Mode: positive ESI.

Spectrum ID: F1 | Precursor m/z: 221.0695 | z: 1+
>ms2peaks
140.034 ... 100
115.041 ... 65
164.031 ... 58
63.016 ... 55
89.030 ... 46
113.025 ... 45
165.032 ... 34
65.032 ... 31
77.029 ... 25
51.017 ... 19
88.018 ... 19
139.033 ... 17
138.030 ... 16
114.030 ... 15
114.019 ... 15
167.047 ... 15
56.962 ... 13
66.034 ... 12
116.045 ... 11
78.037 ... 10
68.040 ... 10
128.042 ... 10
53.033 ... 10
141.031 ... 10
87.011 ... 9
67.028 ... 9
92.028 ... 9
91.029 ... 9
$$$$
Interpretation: Composition C14H9N2O+; not identified further. This scan alone may not settle the call. Some main peaks are unassigned, so the spectrum may be mixed. Eluted at 91 s.

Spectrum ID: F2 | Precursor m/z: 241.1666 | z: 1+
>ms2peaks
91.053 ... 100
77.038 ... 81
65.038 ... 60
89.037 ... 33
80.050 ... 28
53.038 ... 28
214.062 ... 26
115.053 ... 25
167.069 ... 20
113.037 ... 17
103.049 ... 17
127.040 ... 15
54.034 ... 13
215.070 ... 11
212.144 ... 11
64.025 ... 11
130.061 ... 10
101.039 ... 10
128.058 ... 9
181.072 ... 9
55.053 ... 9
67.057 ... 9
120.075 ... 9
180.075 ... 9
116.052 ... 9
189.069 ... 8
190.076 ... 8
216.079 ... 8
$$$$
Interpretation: Ranked ion formulas (unconfirmed): C16H21N2+ (score 0.18, explains 69%). Fragments with one fitting formula: 103.049 C3H7N2O2+, 80.050 C5H6N+, 65.038 C5H5+, 55.053 C4H7+, 54.034 C3H4N+. Eluted at 90 s.

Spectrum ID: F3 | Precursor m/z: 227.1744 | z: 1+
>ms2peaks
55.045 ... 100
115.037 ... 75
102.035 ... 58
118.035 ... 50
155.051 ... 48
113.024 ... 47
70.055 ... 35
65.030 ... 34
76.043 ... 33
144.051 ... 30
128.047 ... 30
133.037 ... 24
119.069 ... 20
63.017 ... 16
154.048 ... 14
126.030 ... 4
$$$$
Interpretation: Tentative composition C12H23N2O2+. This scan alone may not settle the call. Some main peaks are unassigned, so the spectrum may be mixed. Eluted at 86 s.

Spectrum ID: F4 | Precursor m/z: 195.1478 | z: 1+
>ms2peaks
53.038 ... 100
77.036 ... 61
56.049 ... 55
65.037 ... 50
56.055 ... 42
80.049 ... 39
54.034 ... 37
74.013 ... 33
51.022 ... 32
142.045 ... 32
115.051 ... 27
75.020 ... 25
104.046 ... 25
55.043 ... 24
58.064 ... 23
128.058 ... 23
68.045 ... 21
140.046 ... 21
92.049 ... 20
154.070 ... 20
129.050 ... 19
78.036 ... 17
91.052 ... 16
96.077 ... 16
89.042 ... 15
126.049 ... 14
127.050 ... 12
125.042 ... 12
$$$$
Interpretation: Tentative composition C11H19N2O+. This scan alone may not settle the call. Some main peaks are unassigned, so the spectrum may be mixed. Eluted at 93 s.

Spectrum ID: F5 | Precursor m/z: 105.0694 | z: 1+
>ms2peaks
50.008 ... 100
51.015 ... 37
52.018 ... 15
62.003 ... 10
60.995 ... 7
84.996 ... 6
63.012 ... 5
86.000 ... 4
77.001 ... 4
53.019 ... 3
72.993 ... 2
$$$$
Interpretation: Composition C8H9+; not identified further. Some main peaks are unassigned, so the spectrum may be mixed. Eluted at 87 s.

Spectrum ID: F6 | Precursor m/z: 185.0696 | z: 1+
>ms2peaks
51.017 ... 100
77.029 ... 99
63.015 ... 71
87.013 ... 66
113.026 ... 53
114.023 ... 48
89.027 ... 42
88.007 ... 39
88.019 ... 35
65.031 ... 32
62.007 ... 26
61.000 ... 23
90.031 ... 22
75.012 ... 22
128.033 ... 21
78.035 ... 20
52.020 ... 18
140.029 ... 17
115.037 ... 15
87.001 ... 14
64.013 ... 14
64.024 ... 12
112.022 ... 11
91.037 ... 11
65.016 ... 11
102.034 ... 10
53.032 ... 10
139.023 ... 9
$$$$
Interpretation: Composition C11H9N2O+; not identified further. This scan alone may not settle the call. Some main peaks are unassigned, so the spectrum may be mixed. Eluted at 91 s.

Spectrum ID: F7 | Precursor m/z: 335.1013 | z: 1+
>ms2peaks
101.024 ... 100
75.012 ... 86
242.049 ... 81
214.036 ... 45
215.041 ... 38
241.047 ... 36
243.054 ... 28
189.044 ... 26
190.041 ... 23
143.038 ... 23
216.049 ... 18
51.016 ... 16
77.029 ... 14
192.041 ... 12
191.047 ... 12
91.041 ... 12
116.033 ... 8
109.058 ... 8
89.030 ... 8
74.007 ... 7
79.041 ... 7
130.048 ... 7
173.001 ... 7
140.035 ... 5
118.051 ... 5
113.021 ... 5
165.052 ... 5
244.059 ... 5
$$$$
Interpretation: Neutral losses: C6H10O4 to 189.044. Fragments with one fitting formula: 116.033 C4H6NO3+. Eluted at 90 s.

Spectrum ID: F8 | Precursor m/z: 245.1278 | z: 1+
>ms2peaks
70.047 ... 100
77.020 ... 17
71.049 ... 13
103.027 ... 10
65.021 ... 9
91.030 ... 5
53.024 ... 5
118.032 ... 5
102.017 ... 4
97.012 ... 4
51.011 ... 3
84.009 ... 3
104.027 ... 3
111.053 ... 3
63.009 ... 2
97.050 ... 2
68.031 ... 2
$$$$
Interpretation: Tentative composition C14H17N2O2+. This scan alone may not settle the call. Some main peaks are unassigned, so the spectrum may be mixed. Eluted at 75 s.

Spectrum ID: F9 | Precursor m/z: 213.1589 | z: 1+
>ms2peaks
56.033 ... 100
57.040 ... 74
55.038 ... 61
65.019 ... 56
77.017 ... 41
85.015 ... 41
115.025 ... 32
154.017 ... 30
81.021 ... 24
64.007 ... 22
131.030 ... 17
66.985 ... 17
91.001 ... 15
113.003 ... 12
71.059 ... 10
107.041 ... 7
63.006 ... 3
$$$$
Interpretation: Tentative composition C11H21N2O2+. This scan alone may not settle the call. Some main peaks are unassigned, so the spectrum may be mixed. Eluted at 76 s.

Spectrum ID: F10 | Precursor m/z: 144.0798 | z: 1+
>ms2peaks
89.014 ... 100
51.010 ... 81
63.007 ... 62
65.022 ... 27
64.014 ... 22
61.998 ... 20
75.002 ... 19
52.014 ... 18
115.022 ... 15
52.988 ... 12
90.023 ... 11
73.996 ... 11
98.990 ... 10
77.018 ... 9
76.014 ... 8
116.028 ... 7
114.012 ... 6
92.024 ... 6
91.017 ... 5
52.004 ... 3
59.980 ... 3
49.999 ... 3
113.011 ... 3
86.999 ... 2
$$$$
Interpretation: Composition C10H10N+; not identified further. This scan alone may not settle the call. Some main peaks are unassigned, so the spectrum may be mixed. Eluted at 88 s.

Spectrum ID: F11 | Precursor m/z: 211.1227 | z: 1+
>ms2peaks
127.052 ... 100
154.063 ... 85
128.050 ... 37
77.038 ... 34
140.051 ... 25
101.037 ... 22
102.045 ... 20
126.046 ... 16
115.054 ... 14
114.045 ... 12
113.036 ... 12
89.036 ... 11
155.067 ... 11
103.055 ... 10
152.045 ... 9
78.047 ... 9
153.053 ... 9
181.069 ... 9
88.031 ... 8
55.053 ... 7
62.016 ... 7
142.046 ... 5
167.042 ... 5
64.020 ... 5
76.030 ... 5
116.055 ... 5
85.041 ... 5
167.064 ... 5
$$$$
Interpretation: Likely formula C14H14N2 ([M+H]+, ion C14H15N2+). Some main peaks are unassigned, so the spectrum may be mixed. Eluted at 79 s.

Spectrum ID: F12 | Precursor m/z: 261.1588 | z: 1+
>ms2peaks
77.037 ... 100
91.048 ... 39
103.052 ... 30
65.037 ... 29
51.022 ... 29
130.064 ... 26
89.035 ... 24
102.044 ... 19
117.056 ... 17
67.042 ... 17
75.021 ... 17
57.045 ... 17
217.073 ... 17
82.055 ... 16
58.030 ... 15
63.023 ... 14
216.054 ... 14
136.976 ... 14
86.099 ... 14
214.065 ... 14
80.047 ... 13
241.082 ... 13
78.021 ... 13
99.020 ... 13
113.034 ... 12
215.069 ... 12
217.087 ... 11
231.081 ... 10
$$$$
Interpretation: Likely formula C15H20N2O2 ([M+H]+, ion C15H21N2O2+). This scan alone may not settle the call. Eluted at 89 s.
Assigned peaks: 130.064 C9H8N+; 113.034 C4H5N2O2+; 103.052 C8H7+; 99.020 C3H3N2O2+; 91.048 C2H7N2O2+; 89.035 C2H5N2O2+; 77.037 C6H5+; 65.037 C5H5+; 63.023 C5H3+; 58.030 C2H4NO+; 57.045 C2H5N2+; 51.022 C4H3+

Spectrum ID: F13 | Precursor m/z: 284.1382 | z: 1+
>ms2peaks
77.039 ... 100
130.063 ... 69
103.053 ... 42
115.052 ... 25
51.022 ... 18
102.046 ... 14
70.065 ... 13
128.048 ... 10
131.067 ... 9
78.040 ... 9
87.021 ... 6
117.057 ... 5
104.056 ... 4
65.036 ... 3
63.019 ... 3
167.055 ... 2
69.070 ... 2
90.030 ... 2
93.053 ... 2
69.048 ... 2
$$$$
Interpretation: [M+H]+ of C16H17N3O2; probably cyclo(L-Trp-L-Pro), O=C1NC(Cc2c[nH]c3ccccc23)C(=O)N2CCCC12 or a near isomer. Eluted at 78 s.
Assigned peaks: 128.048 C9H6N+; 103.053 C8H7+; 77.039 C6H5+; 70.065 C4H8N+; 51.022 C4H3+
Structure candidates for C16H17N3O2 [M+H]+, most likely first: 81% cyclo(L-Trp-L-Pro), O=C1NC(Cc2c[nH]c3ccccc23)C(=O)N2CCCC12; 19% other

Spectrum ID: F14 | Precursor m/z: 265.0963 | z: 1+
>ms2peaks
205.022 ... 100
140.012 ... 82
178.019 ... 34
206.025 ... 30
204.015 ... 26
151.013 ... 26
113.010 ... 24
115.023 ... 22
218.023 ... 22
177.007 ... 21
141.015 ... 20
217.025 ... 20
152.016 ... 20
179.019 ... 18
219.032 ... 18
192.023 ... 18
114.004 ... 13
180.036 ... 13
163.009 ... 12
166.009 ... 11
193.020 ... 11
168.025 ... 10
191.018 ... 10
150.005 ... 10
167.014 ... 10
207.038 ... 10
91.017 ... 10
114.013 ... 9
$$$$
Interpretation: Tentative composition C16H13N2O2+. This scan alone may not settle the call. Some main peaks are unassigned, so the spectrum may be mixed. Eluted at 75 s.

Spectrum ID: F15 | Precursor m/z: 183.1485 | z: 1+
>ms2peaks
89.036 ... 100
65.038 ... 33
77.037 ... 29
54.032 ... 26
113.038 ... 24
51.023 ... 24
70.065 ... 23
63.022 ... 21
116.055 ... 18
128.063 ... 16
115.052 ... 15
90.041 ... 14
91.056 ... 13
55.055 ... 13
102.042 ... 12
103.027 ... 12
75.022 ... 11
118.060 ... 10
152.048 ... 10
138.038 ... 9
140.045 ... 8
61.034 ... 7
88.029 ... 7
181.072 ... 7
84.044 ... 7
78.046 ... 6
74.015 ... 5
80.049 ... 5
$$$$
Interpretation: Tentative composition C10H19N2O+. This scan alone may not settle the call. Some main peaks are unassigned, so the spectrum may be mixed. Eluted at 69 s.

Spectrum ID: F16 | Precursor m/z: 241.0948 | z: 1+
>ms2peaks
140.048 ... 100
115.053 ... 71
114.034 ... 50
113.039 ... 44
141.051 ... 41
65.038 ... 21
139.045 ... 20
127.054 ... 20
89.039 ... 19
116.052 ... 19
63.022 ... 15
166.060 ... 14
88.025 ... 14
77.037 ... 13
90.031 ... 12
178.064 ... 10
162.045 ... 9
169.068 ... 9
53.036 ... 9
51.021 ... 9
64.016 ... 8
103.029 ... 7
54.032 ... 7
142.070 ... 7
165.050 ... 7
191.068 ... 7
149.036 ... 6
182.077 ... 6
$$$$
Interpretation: Tentative composition C14H13N2O2+. This scan alone may not settle the call. Eluted at 97 s.
Assigned peaks: 178.064 C13H8N+ (loss of CH5NO2); 140.048 C10H6N+; 127.054 C10H7+; 115.053 C9H7+; 113.039 C9H5+; 89.039 C7H5+; 77.037 C6H5+; 65.038 C5H5+; 64.016 C4H2N+; 63.022 C5H3+; 54.032 C3H4N+
Structure candidates for C14H12N2O2 [M+H]+, most likely first: 21% CCOC(=O)c1cc2c(cn1)[nH]c1ccccc12; 3% ethyl (E)-2-cyano-3-(1H-indol-3-yl)prop-2-enoate, CCOC(=O)C(C#N)=Cc1c[nH]c2ccccc12; 76% other

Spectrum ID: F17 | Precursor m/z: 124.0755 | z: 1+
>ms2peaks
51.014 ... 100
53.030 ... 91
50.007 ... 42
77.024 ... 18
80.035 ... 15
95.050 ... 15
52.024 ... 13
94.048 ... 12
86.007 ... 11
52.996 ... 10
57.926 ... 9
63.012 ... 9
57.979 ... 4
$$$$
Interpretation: Composition C7H10NO+; not identified further. Some main peaks are unassigned, so the spectrum may be mixed. Eluted at 81 s.

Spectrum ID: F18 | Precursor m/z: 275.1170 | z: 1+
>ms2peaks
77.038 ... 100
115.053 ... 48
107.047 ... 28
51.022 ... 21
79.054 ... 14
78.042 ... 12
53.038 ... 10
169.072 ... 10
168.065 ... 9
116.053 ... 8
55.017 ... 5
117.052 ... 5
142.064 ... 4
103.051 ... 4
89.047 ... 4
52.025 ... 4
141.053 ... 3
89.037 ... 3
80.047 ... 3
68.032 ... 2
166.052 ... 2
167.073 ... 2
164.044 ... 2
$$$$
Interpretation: Fragments with one fitting formula: 79.054 C6H7+, 55.017 C3H3O+. Eluted at 79 s.

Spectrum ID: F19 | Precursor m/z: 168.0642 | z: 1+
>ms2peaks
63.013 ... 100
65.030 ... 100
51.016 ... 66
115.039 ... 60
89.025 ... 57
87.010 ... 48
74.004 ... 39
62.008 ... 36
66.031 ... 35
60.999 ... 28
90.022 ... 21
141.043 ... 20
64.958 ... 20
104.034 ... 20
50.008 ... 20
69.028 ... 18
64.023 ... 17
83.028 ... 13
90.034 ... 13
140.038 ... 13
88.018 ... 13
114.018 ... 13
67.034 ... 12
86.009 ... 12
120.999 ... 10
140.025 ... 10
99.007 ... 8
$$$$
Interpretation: Tentative composition C8H10NO3+. This scan alone may not settle the call. Some main peaks are unassigned, so the spectrum may be mixed. Eluted at 92 s.

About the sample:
Organism or sample type: Antarctic bacteria
MS platform: Agilent QTOF
Sample metadata: medium: M2
Title: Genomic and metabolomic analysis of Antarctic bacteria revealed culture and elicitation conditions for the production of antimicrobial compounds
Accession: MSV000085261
